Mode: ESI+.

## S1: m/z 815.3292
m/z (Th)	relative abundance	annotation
195.0622	15	C8H12NaO4+
213.0729	7	C8H14NaO5+
281.0989	88	C12H18NaO6+
299.1098	22	C12H20NaO7+
367.1353	100	C16H24NaO8+
385.1456	38	C16H26NaO9+
453.1718	80	C20H30NaO10+
471.1826	42	C20H32NaO11+
539.2078	42	C24H36NaO12+
557.2195	24
625.2443	15	C28H42NaO14+
643.2579	6	C30H43O15+
711.2678	5
815.3216	16	C36H56NaO19+ precursor
Likely CC(O)CC(=O)OC(C)CC(=O)OC(C)CC(=O)OC(C)CC(=O)OC(C)CC(=O)OC(C)CC(=O)OC(C)CC(=O)OC(C)CC(=O)OC(C)CC(=O)O (C36H56O19, [M+Na]+). Likely class: Carboxylic acids and derivatives. RT 8.6 min.
Chance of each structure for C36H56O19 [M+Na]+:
- CC(O)CC(=O)OC(C)CC(=O)OC(C)CC(=O)OC(C)CC(=O)OC(C)CC(=O)OC(C)CC(=O)OC(C)CC(=O)OC(C)CC(=O)OC(C)CC(=O)O: 0.79
- none of these: 0.21

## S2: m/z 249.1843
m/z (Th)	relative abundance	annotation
133.1007	4	C10H13+
147.1164	5	C11H15+
161.0956	9	C11H13O+
189.1270	5	C13H17O+
189.1633	7	C14H21+
191.1427	5	C13H19O+
203.1415	3	C14H19O+
207.1157	4
207.1352	3
213.1637	6	C16H21+
221.0971	4
231.1368	4
231.1737	80	C16H23O+
249.1835	100	C16H25O2+ precursor
Ion C16H25O2+, likely [M+H]+ of C16H24O2; structure open. RT 8.0 min.
Chance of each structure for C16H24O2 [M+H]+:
- CC1=C2CC3CC(CO)C(C)C2(CC1=O)C3(C)C: 0.08
- CCC12CCC3=C(C)C(=O)CCC3C1CCC2O: 0.03
- C=C1CC2(C)CC3C(C(C)(C)O)CC(C)(C2=O)C13: 0.03
- none of these: 0.86

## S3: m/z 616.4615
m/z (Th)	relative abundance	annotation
59.0467	13
59.0496	62	C3H7O+
99.0802	4	C6H11O+
101.0958	5	C6H13O+
115.0750	10	C6H11O2+
117.0905	100	C6H13O2+
135.1010	4	C6H15O3+
175.1323	31	C9H19O3+
233.1747	9	C12H25O4+
[M+NH4]+ of C30H62O11; best candidate, uncertain: PPG (10), CC(O)COC(C)COC(C)COC(C)COC(C)COC(C)COC(C)COC(C)COC(C)COC(C)CO. Likely class: Organooxygen compounds. RT 8.3 min.
Chance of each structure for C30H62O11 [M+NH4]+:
- PPG (10), CC(O)COC(C)COC(C)COC(C)COC(C)COC(C)COC(C)COC(C)COC(C)COC(C)CO: 0.65
- CC(O)COC(C)COC(C)COC(C)COC(C)COCC(C)OCC(C)OCC(C)OCC(C)OCC(C)O: 0.07
- none of these: 0.28

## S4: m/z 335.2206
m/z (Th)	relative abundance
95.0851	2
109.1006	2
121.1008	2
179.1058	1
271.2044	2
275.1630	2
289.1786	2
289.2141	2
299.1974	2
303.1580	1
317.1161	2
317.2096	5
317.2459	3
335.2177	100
Mass differences fit H2O to 317.2096, CH2O2 to 289.2141, C2H6O to 289.1786, CH2O2 + H2O to 271.2044. Small ions: 121.1008 C9H13+, 109.1006 C8H13+, 95.0851 C7H11+. RT 8.3 min.

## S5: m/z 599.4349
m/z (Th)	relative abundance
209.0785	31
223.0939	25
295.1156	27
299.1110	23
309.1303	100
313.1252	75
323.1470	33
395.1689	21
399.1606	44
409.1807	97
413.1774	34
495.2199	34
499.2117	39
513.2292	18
Best ion formula, uncertain: C30H63O11+. A better scan would help confirm this. RT 8.3 min.

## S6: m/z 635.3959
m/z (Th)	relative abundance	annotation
287.1447	1	C12H24NaO6+
345.1875	1	C15H30NaO7+
403.2296	1
563.3747	26	C27H56NaO10+
564.3785	7
635.3944	100	C30H60NaO12+ precursor
Best ion formula, uncertain: C30H60NaO12+. Another ion of the same compound would help confirm this. RT 8.3 min.

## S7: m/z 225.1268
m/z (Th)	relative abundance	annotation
105.0331	2	C7H5O+
147.0439	1
169.1003	1	C13H13+
177.0699	1	C14H9+
183.0801	2	C13H11O+
183.1161	2	C14H15+
197.0955	2	C14H13O+
197.1310	1	C15H17+
205.0642	2
207.1008	1
207.1178	1
210.1038	1	C15H14O+•
219.0799	3
225.1267	100	C16H17O+ precursor
Best ion formula, uncertain: C16H17O+. RT 8.7 min.

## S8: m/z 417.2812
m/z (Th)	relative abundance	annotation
95.0851	1	C7H11+
107.0852	1	C8H11+
109.1010	1	C8H13+
111.0801	1	C7H11O+
119.0856	1	C9H11+
175.1489	1
249.0758	1
255.2090	2
273.2204	6	C19H29O+
291.0833	4
373.1606	1
399.2518	1
407.9973	1
417.2794	100	C20H42NaO7+ precursor
Ion C20H42NaO7+, likely [M+Na]+ of C20H42O7; structure open. Likely class: Organooxygen compounds. Another ion of the same compound would help confirm this. RT 8.6 min.

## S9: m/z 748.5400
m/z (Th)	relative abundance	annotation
57.0342	22	C3H5O+
59.0467	10
59.0497	42	C3H7O+
73.0280	20	C3H5O2+
75.0437	40	C3H7O2+
97.0644	17	C6H9O+
99.0800	26	C6H11O+
113.0592	27	C6H9O2+
115.0750	85	C6H11O2+
117.0906	71	C6H13O2+
133.0856	100	C6H13O3+
173.1167	57	C9H17O3+
175.1330	14	C9H19O3+
191.1275	28	C9H19O4+
Ion C36H78NO14+, likely [M+NH4]+ of C36H74O14; structure open. RT 8.1 min.

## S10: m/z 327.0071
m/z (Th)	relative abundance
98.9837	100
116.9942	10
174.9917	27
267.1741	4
Best ion formula, uncertain: C9H19Cl3O4P+. Likely class: Organic phosphoric acids and derivatives. RT 8.2 min.
Chance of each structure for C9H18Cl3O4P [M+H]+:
- Tris(1-chloro-2-propyl)phosphate, CC(CCl)OP(=O)(OC(C)CCl)OC(C)CCl: 0.30
- Tris(2-chloropropyl) phosphate, CC(Cl)COP(=O)(OCC(C)Cl)OCC(C)Cl: 0.04
- none of these: 0.66

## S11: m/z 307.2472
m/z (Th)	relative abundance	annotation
57.0695	6	C4H9+
59.0488	100	C3H7O+
115.1112	21	C7H15O+
117.0906	18	C6H13O2+
173.1530	20	C10H21O2+
179.0666	5
185.1360	7
247.1676	6
261.1845	5
271.1685	5
275.1617	4
279.1013	5
289.1792	8
289.2175	7
Ion C16H35O5+, likely [M+H]+ of C16H34O5; structure open. Likely class: Organooxygen compounds. A better scan would help confirm this. RT 8.2 min.

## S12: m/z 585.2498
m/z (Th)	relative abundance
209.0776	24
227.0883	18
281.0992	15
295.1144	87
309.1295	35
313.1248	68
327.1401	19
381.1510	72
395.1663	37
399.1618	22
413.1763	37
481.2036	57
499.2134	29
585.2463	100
Ranked ion formulas (unconfirmed): C26H42NaO13+ (92% of fragment height). RT 8.0 min.

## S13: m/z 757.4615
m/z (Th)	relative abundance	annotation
661.4075	3	C41H57O7+
679.4292	13	C40H59N2O7+
680.4295	2
697.4398	46	C40H61N2O8+
698.4443	6
739.4498	15	C42H63N2O9+
740.4410	2
757.4623	100	C42H65N2O10+ precursor
Best ion formula, uncertain: C42H65N2O10+. A better scan would help confirm this. RT 8.2 min.

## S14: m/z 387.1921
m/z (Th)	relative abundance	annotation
83.0487	4
175.0150	16	C8H8KO2+
231.0775	9	C12H16KO2+
275.0671	12	C13H16KO4+
331.1294	100	C17H24KO4+
332.1328	10
387.1893	4	C21H32KO4+ precursor
Best ion formula, uncertain: C21H32KO4+. Another ion of the same compound would help confirm this. RT 8.4 min.

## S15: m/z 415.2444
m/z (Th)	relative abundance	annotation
57.0704	8	C4H9+
71.0487	6	C4H7O+
83.0851	17	C6H11+
98.9837	15	H4O4P+
101.0956	30	C6H13O+
124.9994	15	C2H6O4P+
143.0099	98	C2H8O5P+
169.0254	6	C4H10O5P+
197.0568	24	C6H14O5P+
199.0724	96	C6H16O5P+
243.0985	100	C8H20O6P+
297.1451	30	C12H26O6P+
299.1610	14	C12H28O6P+
343.1869	10	C14H32O7P+
Ion C18H40O8P+, likely [M+H]+ of C18H39O8P; structure open. Likely class: Organic phosphoric acids and derivatives. RT 8.1 min.
Chance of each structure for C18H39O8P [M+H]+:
- bis(2-butoxyethyl) 2-(3-hydroxybutoxy)ethyl phosphate, CCCCOCCOP(=O)(OCCOCCCC)OCCOCCC(C)O: 0.30
- bis(2-butoxyethyl) 2-(2-hydroxybutoxy)ethyl phosphate, CCCCOCCOP(=O)(OCCOCCCC)OCCOCC(O)CC (in silico): 0.06
- bis(2-butoxyethyl) 2-(4-hydroxybutoxy)ethyl phosphate, CCCCOCCOP(=O)(OCCOCCCC)OCCOCCCCO: 0.05
- bis(2-butoxyethyl) 2-(1-hydroxybutoxy)ethyl phosphate, CCCCOCCOP(=O)(OCCOCCCC)OCCOC(O)CCC: 0.05
- none of these: 0.54

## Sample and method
Source given for the study: environmental samples
MS platform: LTQ Orbitrap Elite
Run details: material: sea spray aerosol on filter
Dataset: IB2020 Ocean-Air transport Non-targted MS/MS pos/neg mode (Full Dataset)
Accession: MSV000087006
